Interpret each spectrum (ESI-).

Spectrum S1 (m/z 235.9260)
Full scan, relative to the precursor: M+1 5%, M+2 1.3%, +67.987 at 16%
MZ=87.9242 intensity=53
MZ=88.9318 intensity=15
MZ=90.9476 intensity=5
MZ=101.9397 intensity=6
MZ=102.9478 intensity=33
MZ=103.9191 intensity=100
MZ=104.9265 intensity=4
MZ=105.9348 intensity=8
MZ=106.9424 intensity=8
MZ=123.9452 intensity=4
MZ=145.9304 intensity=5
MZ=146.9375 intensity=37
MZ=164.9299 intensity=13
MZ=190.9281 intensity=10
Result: Likely inorganic or metal-containing ion. Estimated probability 0.80. It comes off at 8.0 min.

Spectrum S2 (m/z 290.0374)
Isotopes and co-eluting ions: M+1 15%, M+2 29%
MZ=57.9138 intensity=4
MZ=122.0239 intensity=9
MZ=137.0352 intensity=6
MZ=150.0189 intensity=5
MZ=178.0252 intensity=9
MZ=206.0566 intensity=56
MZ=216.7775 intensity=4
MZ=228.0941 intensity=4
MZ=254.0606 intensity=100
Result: Ion formula probably C10H13ClN3O3S-. Another ion of the same compound would help confirm this. It comes off at 8.2 min.

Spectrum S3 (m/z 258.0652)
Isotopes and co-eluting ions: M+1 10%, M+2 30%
MZ=89.5835 intensity=4
MZ=96.6271 intensity=4
MZ=137.0346 intensity=7 ann=C6H5N2O2- (loss of C4H8ClNO)
MZ=184.3764 intensity=4
MZ=222.0883 intensity=100 ann=C10H12N3O3- (loss of HCl)
MZ=239.7511 intensity=4
Result: Likely formula C10H13N3O3 ([M+Cl]-, ion C10H13ClN3O3-). Another ion of the same compound would help confirm this. Estimated probability 0.90. It comes off at 8.3 min.

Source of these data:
Organism or sample type: Homo sapiens
MS platform: Thermo Q Exactive HF hybrid Orbitrap
Time: infancy
Clinical group: peanut allergy
Material: stool
Method: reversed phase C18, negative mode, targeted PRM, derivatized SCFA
Sample: treatment: peanut allergy_infant; chromatography: Reversed phase; Acquity BEH C18 (150 x 2mm, 1.7um)
Dataset: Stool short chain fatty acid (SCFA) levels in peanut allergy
